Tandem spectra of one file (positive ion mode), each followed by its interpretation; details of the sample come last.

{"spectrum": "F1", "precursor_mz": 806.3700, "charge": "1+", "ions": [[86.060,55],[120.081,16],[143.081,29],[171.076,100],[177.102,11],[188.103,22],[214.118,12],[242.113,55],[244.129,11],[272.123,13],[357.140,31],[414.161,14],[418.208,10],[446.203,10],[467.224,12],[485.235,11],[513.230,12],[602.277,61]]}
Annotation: Likely formula C35H51N9O13 ([M+H]+, ion C35H52N9O13+). Confidence 0.78. Eluted at 2.1 min.
Assigned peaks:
- m/z 86.060 C4H8NO+
- m/z 120.081 C8H10N+
- m/z 143.081 C6H11N2O2+
- m/z 171.076 C7H11N2O3+
- m/z 177.102 C10H13N2O+
- m/z 188.103 C7H14N3O3+
- m/z 214.118 C9H16N3O3+
- m/z 242.113 C10H16N3O4+
- m/z 272.123 C11H18N3O5+
Structure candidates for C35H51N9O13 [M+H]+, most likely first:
- CC(NC(=O)C(NC(=O)CNC(=O)C(CC(=O)O)NC(=O)C(C)NC(=O)CNC(=O)C1CC(O)CN1C(=O)C(Cc1ccccc1)NC(=O)CN)C(C)C)C(=O)O (in silico) (0.14)
- something else (0.86)

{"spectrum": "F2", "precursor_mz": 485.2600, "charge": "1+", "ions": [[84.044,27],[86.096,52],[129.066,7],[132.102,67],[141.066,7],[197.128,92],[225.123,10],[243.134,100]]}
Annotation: Tentative composition C22H37N4O8+. Class: Carboxylic acids and derivatives. Confidence 0.90. Eluted at 1.9 min.
Assigned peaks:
- m/z 84.044 C4H6NO+
- m/z 86.096 C5H12N+
- m/z 129.066 C5H9N2O2+
- m/z 132.102 C6H14NO2+
- m/z 141.066 C6H9N2O2+
- m/z 197.128 C10H17N2O2+
- m/z 225.123 C11H17N2O3+
- m/z 243.134 C11H19N2O4+

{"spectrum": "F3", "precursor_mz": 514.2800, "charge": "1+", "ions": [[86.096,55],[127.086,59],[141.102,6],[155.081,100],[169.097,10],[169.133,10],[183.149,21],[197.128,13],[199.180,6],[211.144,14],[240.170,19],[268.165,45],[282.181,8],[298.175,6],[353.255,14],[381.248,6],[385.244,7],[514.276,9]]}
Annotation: Small ions: 169.097 C8H13N2O2+, 155.081 C7H11N2O2+, 127.086 C6H11N2O+, 86.096 C5H12N+. Eluted at 2.1 min.

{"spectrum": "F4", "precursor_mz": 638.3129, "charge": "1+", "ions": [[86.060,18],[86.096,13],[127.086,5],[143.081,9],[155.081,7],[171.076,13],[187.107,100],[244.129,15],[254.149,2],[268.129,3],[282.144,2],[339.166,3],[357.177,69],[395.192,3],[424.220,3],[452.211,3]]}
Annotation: Likely formula C28H43N7O10 ([M+H]+, ion C28H44N7O10+). Confidence 0.86. Eluted at 2.0 min.
Assigned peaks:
- m/z 86.060 C4H8NO+
- m/z 86.096 C5H12N+
- m/z 127.086 C6H11N2O+
- m/z 143.081 C6H11N2O2+
- m/z 155.081 C7H11N2O2+
- m/z 171.076 C7H11N2O3+
- m/z 187.107 C8H15N2O3+

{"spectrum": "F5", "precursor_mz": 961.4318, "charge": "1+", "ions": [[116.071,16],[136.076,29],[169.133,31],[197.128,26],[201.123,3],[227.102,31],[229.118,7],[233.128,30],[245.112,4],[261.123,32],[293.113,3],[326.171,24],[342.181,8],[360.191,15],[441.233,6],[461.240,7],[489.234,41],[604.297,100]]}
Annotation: Small ions: 169.133 C9H17N2O+, 136.076 C8H10NO+, 116.071 C5H10NO2+. Eluted at 2.0 min.

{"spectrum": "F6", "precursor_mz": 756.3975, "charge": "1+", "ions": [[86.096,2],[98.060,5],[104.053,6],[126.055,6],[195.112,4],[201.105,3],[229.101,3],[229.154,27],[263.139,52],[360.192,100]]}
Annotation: Small ions: 126.055 C6H8NO2+. Eluted at 2.1 min.

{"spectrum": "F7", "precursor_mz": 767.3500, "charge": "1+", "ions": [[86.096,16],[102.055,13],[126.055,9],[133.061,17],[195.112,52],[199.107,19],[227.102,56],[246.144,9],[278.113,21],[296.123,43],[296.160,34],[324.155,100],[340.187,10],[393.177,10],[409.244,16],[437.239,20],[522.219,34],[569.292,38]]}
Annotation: Small ions: 102.055 C4H8NO2+, 86.096 C5H12N+. Eluted at 2.0 min.

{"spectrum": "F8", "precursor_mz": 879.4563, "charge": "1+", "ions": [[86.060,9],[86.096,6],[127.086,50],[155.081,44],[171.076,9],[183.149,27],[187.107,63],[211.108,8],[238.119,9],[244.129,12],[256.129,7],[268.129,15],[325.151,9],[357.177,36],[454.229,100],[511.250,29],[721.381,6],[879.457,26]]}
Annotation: Tentative composition C39H63N10O13+. Confidence 0.68. Eluted at 2.0 min.
Assigned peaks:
- m/z 86.060 C4H8NO+
- m/z 86.096 C5H12N+
- m/z 127.086 C6H11N2O+
- m/z 155.081 C7H11N2O2+
- m/z 171.076 C7H11N2O3+
- m/z 183.149 C10H19N2O+
- m/z 187.107 C8H15N2O3+
- m/z 211.108 C10H15N2O3+
- m/z 238.119 C11H16N3O3+
- m/z 256.129 C11H18N3O4+
- m/z 879.457 C39H63N10O13+ (precursor)

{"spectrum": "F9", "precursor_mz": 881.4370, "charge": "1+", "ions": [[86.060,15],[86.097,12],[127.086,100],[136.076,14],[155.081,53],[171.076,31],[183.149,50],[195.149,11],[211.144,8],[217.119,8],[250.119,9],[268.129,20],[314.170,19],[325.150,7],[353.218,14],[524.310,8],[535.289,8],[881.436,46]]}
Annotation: Small ions: 171.076 C7H11N2O3+, 155.081 C7H11N2O2+, 136.076 C8H10NO+, 127.086 C6H11N2O+, 86.097 C5H12N+, 86.060 C4H8NO+. Eluted at 2.0 min.

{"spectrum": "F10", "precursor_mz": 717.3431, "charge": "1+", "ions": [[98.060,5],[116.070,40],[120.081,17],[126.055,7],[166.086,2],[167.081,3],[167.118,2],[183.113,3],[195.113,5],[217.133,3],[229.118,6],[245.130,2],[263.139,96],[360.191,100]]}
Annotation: Small ions: 126.055 C6H8NO2+, 120.081 C8H10N+, 116.070 C5H10NO2+. Formula candidates: C33H53N2O15+ 0.16. Eluted at 2.0 min.

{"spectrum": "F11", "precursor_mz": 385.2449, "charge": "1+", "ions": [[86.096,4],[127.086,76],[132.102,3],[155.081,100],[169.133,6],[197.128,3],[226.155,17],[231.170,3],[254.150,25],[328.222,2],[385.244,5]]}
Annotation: Likely formula C18H32N4O5 ([M+H]+, ion C18H33N4O5+). Confidence 0.72. Eluted at 2.0 min.
Assigned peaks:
- m/z 86.096 C5H12N+
- m/z 127.086 C6H11N2O+
- m/z 155.081 C7H11N2O2+
- m/z 169.133 C9H17N2O+
- m/z 226.155 C11H20N3O2+ loss of C7H13NO3
- m/z 254.150 C12H20N3O3+ loss of C6H13NO2
- m/z 385.244 C18H33N4O5+ (precursor)

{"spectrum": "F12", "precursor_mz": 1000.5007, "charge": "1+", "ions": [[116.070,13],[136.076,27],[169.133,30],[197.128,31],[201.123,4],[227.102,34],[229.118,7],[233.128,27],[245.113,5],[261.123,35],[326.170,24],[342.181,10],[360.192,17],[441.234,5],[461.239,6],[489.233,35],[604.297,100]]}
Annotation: Small ions: 169.133 C9H17N2O+, 136.076 C8H10NO+, 116.070 C5H10NO2+. Eluted at 2.0 min.

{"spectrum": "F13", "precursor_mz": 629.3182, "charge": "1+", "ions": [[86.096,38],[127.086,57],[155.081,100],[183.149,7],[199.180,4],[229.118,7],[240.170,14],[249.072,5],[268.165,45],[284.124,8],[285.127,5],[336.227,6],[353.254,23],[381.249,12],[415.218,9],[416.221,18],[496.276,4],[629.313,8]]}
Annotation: Small ions: 155.081 C7H11N2O2+, 127.086 C6H11N2O+, 86.096 C5H12N+. Eluted at 2.1 min.

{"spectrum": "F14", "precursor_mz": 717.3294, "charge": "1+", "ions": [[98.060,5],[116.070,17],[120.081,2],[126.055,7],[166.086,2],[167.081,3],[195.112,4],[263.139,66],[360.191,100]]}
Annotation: Small ions: 126.055 C6H8NO2+, 116.070 C5H10NO2+, 98.060 C5H8NO+. Eluted at 2.0 min.

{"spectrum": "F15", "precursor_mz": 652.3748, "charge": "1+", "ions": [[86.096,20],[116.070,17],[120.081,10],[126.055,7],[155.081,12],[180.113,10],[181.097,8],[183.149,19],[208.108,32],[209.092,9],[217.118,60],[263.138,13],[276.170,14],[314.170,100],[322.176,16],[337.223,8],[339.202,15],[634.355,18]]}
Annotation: Small ions: 155.081 C7H11N2O2+, 126.055 C6H8NO2+, 120.081 C8H10N+, 116.070 C5H10NO2+, 86.096 C5H12N+. Eluted at 2.0 min.

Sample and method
Sample origin: Pseudomonas
Instrument: Q Exactive
Preparation in this study: Crude Pseudomonas extract fractionated by SPE (20-100%) and numbered chromatographic fractions; LC-MS/MS on a Q Exactive.
Study: Fractions Pseudomonas
Keywords: Bioactivity guided fractionation
